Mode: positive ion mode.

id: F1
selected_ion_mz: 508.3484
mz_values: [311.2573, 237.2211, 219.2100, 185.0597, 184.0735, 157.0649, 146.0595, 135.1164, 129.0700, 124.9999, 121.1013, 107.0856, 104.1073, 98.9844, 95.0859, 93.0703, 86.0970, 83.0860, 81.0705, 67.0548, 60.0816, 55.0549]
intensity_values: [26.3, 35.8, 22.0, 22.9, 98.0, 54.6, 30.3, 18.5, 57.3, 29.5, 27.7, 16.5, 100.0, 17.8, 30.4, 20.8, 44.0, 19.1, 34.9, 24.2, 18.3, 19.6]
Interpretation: Small ions: 135.1164 C10H15+, 129.0700 C10H9+, 121.1013 C9H13+, 107.0856 C8H11+, 104.1073 C5H14NO+, 95.0859 C7H11+, 93.0703 C7H9+, 86.0970 C5H12N+, 83.0860 C6H11+, 81.0705 C6H9+, 67.0548 C5H7+, 60.0816 C3H10N+, 55.0549 C4H7+. Commonly read as 104.1073 (choline), though other structures fit. Collision energy 27.5.

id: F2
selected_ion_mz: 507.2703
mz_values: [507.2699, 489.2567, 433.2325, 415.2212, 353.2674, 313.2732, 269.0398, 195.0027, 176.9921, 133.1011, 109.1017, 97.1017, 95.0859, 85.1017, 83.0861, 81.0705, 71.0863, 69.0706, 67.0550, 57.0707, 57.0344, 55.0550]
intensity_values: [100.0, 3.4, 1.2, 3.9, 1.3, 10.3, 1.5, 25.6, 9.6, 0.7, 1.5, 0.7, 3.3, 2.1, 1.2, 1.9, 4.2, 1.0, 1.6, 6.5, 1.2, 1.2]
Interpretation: Likely the lipid LPG 16:0 (C22H45O9P, [M+Na]+). Collision energy 27.5.
Assigned peaks: 507.2699 precursor | 433.2325 C19H39NaO7P+ | 415.2212 C19H37NaO6P+ | 313.2732 C19H37O3+ | 195.0027 C3H9NaO6P+ | 176.9921 C3H7NaO5P+ | 109.1017 C8H13+ | 95.0859 C7H11+ | 85.1017 C6H13+ | 83.0861 C6H11+ | 81.0705 C6H9+ | 71.0863 C5H11+ | 67.0550 C5H7+ | 57.0707 C4H9+ | 57.0344 C3H5O+ | 55.0550 C4H7+

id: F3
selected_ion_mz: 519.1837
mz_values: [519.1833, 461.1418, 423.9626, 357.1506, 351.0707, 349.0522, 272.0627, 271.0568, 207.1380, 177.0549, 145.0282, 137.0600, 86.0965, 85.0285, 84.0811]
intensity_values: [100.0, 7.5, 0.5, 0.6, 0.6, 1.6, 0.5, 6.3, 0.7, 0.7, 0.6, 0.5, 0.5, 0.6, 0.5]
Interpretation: Small ions: 86.0965 C5H12N+, 85.0285 C4H5O2+, 84.0811 C5H10N+. Collision energy 27.5.

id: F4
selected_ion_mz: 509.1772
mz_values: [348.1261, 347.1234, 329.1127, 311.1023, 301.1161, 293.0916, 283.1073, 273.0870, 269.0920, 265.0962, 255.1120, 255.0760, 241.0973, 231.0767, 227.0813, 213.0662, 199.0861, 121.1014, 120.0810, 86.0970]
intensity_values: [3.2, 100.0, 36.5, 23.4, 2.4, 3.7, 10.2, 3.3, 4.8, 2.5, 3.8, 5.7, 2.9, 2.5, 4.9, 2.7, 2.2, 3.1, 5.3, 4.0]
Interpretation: C23H29N2O11+; most likely C23H28N2O11 as [M+H]+. No structure assigned. Collision energy 27.5.
Assigned peaks: 347.1234 C17H19N2O6+ | 329.1127 C17H17N2O5+ | 311.1023 C17H15N2O4+ | 283.1073 C16H15N2O3+ | 269.0920 C15H13N2O3+ | 255.0760 C14H11N2O3+ | 227.0813 C13H11N2O2+ | 120.0810 C8H10N+ | 86.0970 C5H12N+

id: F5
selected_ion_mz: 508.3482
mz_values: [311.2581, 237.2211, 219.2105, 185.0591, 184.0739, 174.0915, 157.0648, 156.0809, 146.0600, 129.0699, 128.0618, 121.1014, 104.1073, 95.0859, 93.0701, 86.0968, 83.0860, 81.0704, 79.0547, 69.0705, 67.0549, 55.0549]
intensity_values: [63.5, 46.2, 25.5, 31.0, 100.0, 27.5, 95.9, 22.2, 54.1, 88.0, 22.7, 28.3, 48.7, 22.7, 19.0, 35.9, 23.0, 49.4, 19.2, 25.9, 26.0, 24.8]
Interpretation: Ranked ion formulas (unconfirmed): C25H50NO9+, score 0.77. Under C25H50NO9+: peaks explained: 311.2581 C19H35O3+, 237.2211 C16H29O+, 219.2105 C16H27+, 185.0591 C12H9O2+, 174.0915 C11H12NO+, 157.0648 C11H9O+, 156.0809 C11H10N+, 129.0699 C10H9+, 121.1014 C9H13+, 95.0859 C7H11+, 93.0701 C7H9+, 83.0860 C6H11+, 81.0704 C6H9+, 79.0547 C6H7+, 69.0705 C5H9+, 67.0549 C5H7+, 55.0549 C4H7+. Collision energy 27.5.

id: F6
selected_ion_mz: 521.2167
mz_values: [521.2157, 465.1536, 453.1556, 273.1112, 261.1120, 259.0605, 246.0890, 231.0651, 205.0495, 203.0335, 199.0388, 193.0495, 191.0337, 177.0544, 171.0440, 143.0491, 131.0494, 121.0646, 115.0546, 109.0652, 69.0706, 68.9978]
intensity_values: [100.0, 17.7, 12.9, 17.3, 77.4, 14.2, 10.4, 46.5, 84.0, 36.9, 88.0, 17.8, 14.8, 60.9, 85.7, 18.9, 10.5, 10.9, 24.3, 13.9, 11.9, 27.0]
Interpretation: The ion at 261.1120 would be the monomer if this is a proton-bound dimer. Precursor loses C4H8 to 465.1536, C5H8 to 453.1556. Ranked ion formulas (unconfirmed): C30H33O8+, score 0.80; C22H37N2O10S+, score 0.09. Under C30H33O8+: fragment formulas: 465.1536 C26H25O8+, 453.1556 C25H25O8+, 273.1112 C16H17O4+, 261.1120 C15H17O4+, 259.0605 C14H11O5+, 231.0651 C13H11O4+, 205.0495 C11H9O4+, 203.0335 C11H7O4+, 199.0388 C12H7O3+, 193.0495 C10H9O4+, 191.0337 C10H7O4+, 177.0544 C10H9O3+, 171.0440 C11H7O2+, 143.0491 C10H7O+, 131.0494 C9H7O+, 121.0646 C8H9O+, 115.0546 C9H7+, 109.0652 C7H9O+, 69.0706 C5H9+, 68.9978 C3HO2+. Collision energy 27.5.

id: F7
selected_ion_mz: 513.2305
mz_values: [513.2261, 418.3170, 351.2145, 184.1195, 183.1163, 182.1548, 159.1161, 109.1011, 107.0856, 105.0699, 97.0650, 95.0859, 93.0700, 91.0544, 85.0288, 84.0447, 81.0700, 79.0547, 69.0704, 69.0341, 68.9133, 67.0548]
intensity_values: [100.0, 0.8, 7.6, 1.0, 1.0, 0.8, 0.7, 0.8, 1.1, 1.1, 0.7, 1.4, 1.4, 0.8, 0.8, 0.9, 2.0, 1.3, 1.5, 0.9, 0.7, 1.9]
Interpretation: Small ions: 109.1011 C8H13+, 107.0856 C8H11+, 105.0699 C8H9+, 97.0650 C6H9O+, 95.0859 C7H11+, 93.0700 C7H9+, 91.0544 C7H7+, 85.0288 C4H5O2+, 84.0447 C4H6NO+, 81.0700 C6H9+, 79.0547 C6H7+, 69.0704 C5H9+, 69.0341 C4H5O+, 67.0548 C5H7+. Collision energy 27.5.

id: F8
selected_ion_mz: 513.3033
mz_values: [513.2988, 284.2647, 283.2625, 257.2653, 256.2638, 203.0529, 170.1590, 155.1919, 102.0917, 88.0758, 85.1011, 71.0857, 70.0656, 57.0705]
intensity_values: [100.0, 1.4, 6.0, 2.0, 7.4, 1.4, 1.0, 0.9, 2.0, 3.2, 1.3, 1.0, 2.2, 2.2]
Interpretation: Small ions: 102.0917 C5H12NO+, 88.0758 C4H10NO+, 85.1011 C6H13+, 71.0857 C5H11+, 70.0656 C4H8N+, 57.0705 C4H9+. Commonly read as 70.0656 (proline immonium), though other structures fit. Collision energy 27.5.

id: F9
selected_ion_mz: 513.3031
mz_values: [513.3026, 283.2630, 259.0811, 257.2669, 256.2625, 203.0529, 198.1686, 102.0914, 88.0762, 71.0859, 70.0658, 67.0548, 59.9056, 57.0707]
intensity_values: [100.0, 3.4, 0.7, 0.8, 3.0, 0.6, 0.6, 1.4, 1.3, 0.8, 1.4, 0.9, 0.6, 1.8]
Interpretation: Small ions: 102.0914 C5H12NO+, 88.0762 C4H10NO+, 71.0859 C5H11+, 70.0658 C4H8N+, 67.0548 C5H7+, 57.0707 C4H9+. Commonly read as 70.0658 (proline immonium), though other structures fit. Collision energy 27.5.

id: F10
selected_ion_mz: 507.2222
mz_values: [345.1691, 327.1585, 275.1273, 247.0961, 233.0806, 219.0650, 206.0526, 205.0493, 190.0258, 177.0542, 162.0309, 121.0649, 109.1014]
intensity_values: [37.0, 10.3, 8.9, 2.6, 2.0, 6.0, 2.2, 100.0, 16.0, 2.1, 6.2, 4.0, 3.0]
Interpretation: Tentative composition C26H35O10+. Collision energy 27.5.
Assigned peaks: 345.1691 C20H25O5+ | 327.1585 C20H23O4+ | 275.1273 C16H19O4+ | 219.0650 C12H11O4+ | 205.0493 C11H9O4+ | 190.0258 C10H6O4+• | 121.0649 C8H9O+

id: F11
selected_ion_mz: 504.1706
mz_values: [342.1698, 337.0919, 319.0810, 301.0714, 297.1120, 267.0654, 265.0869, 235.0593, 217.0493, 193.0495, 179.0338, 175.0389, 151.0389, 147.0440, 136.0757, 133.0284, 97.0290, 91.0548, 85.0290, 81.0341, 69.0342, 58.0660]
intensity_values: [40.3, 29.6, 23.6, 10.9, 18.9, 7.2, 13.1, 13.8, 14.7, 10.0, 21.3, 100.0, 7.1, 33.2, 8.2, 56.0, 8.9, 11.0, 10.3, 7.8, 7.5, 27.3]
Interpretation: Tentative composition C21H30NO13+. Collision energy 27.5.
Assigned peaks: 337.0919 C16H17O8+ | 297.1120 C18H17O4+ | 267.0654 C16H11O4+ | 265.0869 C17H13O3+ | 235.0593 C12H11O5+ | 217.0493 C12H9O4+ | 193.0495 C10H9O4+ | 179.0338 C9H7O4+ | 175.0389 C10H7O3+ | 151.0389 C8H7O3+ | 147.0440 C9H7O2+ | 133.0284 C8H5O2+ | 97.0290 C5H5O2+ | 91.0548 C7H7+ | 85.0290 C4H5O2+ | 81.0341 C5H5O+ | 69.0342 C4H5O+

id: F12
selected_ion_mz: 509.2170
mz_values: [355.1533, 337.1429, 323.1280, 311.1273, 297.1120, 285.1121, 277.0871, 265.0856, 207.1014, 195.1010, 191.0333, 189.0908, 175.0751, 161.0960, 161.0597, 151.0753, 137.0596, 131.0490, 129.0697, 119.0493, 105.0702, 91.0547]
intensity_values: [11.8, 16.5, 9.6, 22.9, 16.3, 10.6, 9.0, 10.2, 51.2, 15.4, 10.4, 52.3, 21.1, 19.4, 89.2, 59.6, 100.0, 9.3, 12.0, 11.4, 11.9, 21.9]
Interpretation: C29H33O8+; most likely C29H32O8 as [M+H]+. No structure assigned. Collision energy 27.5.
Assigned peaks: 355.1533 C21H23O5+ | 337.1429 C21H21O4+ | 323.1280 C20H19O4+ | 311.1273 C19H19O4+ | 297.1120 C18H17O4+ | 285.1121 C17H17O4+ | 277.0871 C18H13O3+ | 265.0856 C17H13O3+ | 207.1014 C12H15O3+ | 195.1010 C11H15O3+ | 191.0333 C10H7O4+ | 189.0908 C12H13O2+ | 175.0751 C11H11O2+ | 161.0960 C11H13O+ | 161.0597 C10H9O2+ | 151.0753 C9H11O2+ | 137.0596 C8H9O2+ | 131.0490 C9H7O+ | 129.0697 C10H9+ | 119.0493 C8H7O+ | 105.0702 C8H9+ | 91.0547 C7H7+

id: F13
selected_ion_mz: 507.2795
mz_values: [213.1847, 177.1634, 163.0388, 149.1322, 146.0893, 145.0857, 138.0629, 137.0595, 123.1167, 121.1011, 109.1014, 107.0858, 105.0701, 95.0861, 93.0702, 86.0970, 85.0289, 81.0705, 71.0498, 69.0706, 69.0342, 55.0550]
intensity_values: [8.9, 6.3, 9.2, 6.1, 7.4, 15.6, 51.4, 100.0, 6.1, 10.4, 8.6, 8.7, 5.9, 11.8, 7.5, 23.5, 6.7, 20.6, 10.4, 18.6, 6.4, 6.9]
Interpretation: Small ions: 149.1322 C11H17+, 123.1167 C9H15+, 121.1011 C9H13+, 109.1014 C8H13+, 107.0858 C8H11+, 105.0701 C8H9+, 95.0861 C7H11+, 93.0702 C7H9+, 86.0970 C5H12N+, 85.0289 C4H5O2+, 81.0705 C6H9+, 71.0498 C4H7O+, 69.0706 C5H9+, 69.0342 C4H5O+, 55.0550 C4H7+. Commonly read as 86.0970 (leucine or isoleucine immonium), though other structures fit. Collision energy 27.5.

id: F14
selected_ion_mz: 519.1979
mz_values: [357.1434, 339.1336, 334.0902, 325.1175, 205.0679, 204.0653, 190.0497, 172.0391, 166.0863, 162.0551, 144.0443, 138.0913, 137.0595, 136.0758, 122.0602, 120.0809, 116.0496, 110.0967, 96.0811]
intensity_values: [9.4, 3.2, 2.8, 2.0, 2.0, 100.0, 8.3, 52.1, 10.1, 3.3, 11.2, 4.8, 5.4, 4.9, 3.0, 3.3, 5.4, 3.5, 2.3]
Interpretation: Small ions: 116.0496 C8H6N+. Ranked ion formulas (unconfirmed): C25H31N2O10+, score 0.44. Collision energy 27.5.

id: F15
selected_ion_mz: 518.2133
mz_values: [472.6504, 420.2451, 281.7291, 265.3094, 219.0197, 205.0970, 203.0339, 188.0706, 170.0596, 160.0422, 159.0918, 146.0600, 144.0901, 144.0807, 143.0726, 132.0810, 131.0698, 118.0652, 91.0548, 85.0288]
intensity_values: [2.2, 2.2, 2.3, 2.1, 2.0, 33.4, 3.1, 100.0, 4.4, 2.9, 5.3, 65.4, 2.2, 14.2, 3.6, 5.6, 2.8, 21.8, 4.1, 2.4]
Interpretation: Small ions: 159.0918 C10H11N2+, 144.0807 C10H10N+, 132.0810 C9H10N+, 118.0652 C8H8N+. Ranked ion formulas (unconfirmed): C25H32N3O9+, score 0.24. Collision energy 27.5.

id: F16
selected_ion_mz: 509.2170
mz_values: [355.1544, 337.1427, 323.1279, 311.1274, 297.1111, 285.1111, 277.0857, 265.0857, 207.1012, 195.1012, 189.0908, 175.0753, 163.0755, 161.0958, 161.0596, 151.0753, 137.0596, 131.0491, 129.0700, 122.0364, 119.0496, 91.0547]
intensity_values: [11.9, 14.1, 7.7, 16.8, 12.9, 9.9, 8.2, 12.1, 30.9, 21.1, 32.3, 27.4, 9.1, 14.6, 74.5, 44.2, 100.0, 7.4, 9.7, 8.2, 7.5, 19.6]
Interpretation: C29H33O8+; most likely C29H32O8 as [M+H]+. No structure assigned. Collision energy 27.5.
Assigned peaks: 355.1544 C21H23O5+ | 337.1427 C21H21O4+ | 323.1279 C20H19O4+ | 311.1274 C19H19O4+ | 297.1111 C18H17O4+ | 285.1111 C17H17O4+ | 277.0857 C18H13O3+ | 265.0857 C17H13O3+ | 207.1012 C12H15O3+ | 195.1012 C11H15O3+ | 189.0908 C12H13O2+ | 175.0753 C11H11O2+ | 163.0755 C10H11O2+ | 161.0958 C11H13O+ | 161.0596 C10H9O2+ | 151.0753 C9H11O2+ | 137.0596 C8H9O2+ | 131.0491 C9H7O+ | 129.0700 C10H9+ | 119.0496 C8H7O+ | 91.0547 C7H7+

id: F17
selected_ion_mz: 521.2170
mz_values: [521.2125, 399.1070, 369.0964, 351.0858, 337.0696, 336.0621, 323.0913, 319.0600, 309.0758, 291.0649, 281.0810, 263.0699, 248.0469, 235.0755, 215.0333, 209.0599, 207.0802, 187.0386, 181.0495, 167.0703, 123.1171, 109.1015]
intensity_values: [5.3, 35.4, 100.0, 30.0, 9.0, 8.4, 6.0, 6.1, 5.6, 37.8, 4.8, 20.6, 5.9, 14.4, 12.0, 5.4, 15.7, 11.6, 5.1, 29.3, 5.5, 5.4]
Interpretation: Tentative composition C30H33O8+. Collision energy 27.5.
Assigned peaks: 521.2125 precursor | 399.1070 C21H19O8+ | 369.0964 C20H17O7+ | 351.0858 C20H15O6+ | 337.0696 C19H13O6+ | 323.0913 C19H15O5+ | 319.0600 C19H11O5+ | 309.0758 C18H13O5+ | 291.0649 C18H11O4+ | 281.0810 C17H13O4+ | 263.0699 C17H11O3+ | 235.0755 C16H11O2+ | 215.0333 C12H7O4+ | 209.0599 C14H9O2+ | 207.0802 C15H11O+ | 187.0386 C11H7O3+ | 181.0495 C9H9O4+ | 167.0703 C9H11O3+ | 123.1171 C9H15+ | 109.1015 C8H13+

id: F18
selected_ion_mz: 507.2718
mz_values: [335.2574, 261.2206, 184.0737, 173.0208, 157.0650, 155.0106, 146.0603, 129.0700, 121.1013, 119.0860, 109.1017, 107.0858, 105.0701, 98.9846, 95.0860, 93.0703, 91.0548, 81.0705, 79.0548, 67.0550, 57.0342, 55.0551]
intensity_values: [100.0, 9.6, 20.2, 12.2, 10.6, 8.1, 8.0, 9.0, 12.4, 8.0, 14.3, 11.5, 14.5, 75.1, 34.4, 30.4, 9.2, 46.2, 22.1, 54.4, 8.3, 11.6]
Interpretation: Likely the lipid LPG 18:3 (C24H43O9P, [M+H]+). Collision energy 27.5.
Assigned peaks: 335.2574 C21H35O3+ | 261.2206 C18H29O+ | 184.0737 C9H12O4+• | 173.0208 C3H10O6P+ | 157.0650 C11H9O+ | 155.0106 C3H8O5P+ | 129.0700 C10H9+ | 121.1013 C9H13+ | 119.0860 C9H11+ | 109.1017 C8H13+ | 107.0858 C8H11+ | 105.0701 C8H9+ | 98.9846 H4O4P+ | 95.0860 C7H11+ | 93.0703 C7H9+ | 91.0548 C7H7+ | 81.0705 C6H9+ | 79.0548 C6H7+ | 67.0550 C5H7+ | 57.0342 C3H5O+ | 55.0551 C4H7+

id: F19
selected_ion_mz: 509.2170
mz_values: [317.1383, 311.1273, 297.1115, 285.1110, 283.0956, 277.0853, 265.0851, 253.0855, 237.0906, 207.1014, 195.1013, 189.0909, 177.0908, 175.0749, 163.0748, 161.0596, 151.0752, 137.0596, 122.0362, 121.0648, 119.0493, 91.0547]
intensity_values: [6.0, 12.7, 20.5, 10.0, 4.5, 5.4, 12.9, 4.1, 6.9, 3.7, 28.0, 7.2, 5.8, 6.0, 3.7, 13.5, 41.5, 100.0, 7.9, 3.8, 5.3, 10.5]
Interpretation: Tentative composition C29H33O8+. Collision energy 27.5.
Assigned peaks: 317.1383 C18H21O5+ | 311.1273 C19H19O4+ | 297.1115 C18H17O4+ | 283.0956 C17H15O4+ | 277.0853 C18H13O3+ | 265.0851 C17H13O3+ | 253.0855 C16H13O3+ | 237.0906 C16H13O2+ | 195.1013 C11H15O3+ | 189.0909 C12H13O2+ | 177.0908 C11H13O2+ | 175.0749 C11H11O2+ | 161.0596 C10H9O2+ | 151.0752 C9H11O2+ | 137.0596 C8H9O2+ | 119.0493 C8H7O+ | 91.0547 C7H7+

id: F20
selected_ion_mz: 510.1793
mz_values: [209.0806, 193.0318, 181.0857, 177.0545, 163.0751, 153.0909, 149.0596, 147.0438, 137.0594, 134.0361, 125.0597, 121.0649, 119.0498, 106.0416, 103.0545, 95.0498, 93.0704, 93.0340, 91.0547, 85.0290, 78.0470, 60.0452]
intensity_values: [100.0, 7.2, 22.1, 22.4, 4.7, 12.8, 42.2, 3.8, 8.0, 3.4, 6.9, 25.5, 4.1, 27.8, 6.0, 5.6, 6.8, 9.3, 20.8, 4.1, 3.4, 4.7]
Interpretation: Ranked ion formulas (unconfirmed): C18H33NNaO14+, score 0.52; C24H32NO9S+, score 0.29; C20H32NO14+, score 0.17. If right, neutral C18H33NO14, [M+Na]+. Under C18H33NNaO14+: main product ions: 209.0806 C11H13O4+, 193.0318 C4H10NaO7+, 181.0857 C10H13O3+, 177.0545 C10H9O3+, 163.0751 C10H11O2+, 153.0909 C9H13O2+, 149.0596 C9H9O2+, 137.0594 C8H9O2+, 125.0597 C7H9O2+, 121.0649 C8H9O+, 119.0498 C8H7O+, 103.0545 C8H7+, 95.0498 C6H7O+, 93.0704 C7H9+, 93.0340 C6H5O+, 91.0547 C7H7+, 85.0290 C4H5O2+, 60.0452 C2H6NO+. Collision energy 27.5.

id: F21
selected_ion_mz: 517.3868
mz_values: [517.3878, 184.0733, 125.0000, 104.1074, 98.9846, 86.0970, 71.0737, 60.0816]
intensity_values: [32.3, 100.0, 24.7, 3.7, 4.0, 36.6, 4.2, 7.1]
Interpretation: Small ions: 86.0970 C5H12N+, 60.0816 C3H10N+. Collision energy 27.5.

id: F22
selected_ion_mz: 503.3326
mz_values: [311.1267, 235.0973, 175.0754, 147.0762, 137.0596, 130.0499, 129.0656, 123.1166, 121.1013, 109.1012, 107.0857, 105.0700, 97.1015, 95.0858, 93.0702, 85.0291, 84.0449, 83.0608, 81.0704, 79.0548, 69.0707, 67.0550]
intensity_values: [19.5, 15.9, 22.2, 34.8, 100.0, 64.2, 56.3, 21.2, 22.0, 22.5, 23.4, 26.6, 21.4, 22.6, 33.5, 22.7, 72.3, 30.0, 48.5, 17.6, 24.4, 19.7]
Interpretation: Tentative composition C25H47N2O8+. Collision energy 27.5.
Assigned peaks: 235.0973 C13H15O4+ | 175.0754 C11H11O2+ | 147.0762 C5H11N2O3+ | 137.0596 C8H9O2+ | 130.0499 C5H8NO3+ | 129.0656 C5H9N2O2+ | 123.1166 C9H15+ | 121.1013 C9H13+ | 109.1012 C8H13+ | 107.0857 C8H11+ | 105.0700 C8H9+ | 97.1015 C7H13+ | 95.0858 C7H11+ | 93.0702 C7H9+ | 85.0291 C4H5O2+ | 84.0449 C4H6NO+ | 83.0608 C4H7N2+ | 81.0704 C6H9+ | 79.0548 C6H7+ | 69.0707 C5H9+ | 67.0550 C5H7+

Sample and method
Study organism: Clematis chinensis
MS platform: Q Exactive
Study: Reference metabolome of Clematis chinensis, several tissues, redundant spectra removed
